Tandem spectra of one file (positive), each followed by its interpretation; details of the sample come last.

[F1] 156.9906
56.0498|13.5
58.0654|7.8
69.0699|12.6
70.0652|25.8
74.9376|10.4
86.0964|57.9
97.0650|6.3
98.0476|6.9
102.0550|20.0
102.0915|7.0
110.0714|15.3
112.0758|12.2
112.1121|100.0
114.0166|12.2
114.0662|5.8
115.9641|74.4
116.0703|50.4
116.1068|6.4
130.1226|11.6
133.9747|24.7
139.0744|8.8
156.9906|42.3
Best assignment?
Unknown. Observed at 9.5 min.

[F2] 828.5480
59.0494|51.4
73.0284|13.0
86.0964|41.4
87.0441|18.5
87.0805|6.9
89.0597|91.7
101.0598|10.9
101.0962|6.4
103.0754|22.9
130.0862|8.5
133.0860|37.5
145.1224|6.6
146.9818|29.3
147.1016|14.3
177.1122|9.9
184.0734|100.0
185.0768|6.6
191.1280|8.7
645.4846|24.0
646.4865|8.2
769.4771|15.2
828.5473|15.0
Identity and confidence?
Fragments: 146.9818 C2H5NaO4P+, 86.0964 C5H12N+, 59.0494 C3H7O+. Ion formula probably C46H80NNaO8P+. Confidence 0.63. Observed at 9.5 min.

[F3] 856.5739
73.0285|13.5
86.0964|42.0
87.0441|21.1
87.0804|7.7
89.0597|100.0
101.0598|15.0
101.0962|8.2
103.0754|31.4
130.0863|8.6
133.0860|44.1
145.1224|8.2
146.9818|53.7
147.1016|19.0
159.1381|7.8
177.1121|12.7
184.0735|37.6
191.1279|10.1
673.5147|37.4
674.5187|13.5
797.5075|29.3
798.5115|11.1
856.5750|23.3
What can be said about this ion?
Tentatively the lipid PC 40:7 (C48H82NO8P, [M+Na]+). The selected precursor is its M+2 isotope peak. Confidence 0.50. Observed at 9.5 min.

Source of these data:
Source: Baboon
MS platform: Q Exactive
Preparation in this study: Polar C18 column, positive polarity, Q Exactive Plus, data-dependent MS2.
Study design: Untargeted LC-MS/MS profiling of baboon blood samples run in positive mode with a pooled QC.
Sample: method: Polar C18, positive polarity, Q Exactive Plus, ddMS2; material: blood
Dataset: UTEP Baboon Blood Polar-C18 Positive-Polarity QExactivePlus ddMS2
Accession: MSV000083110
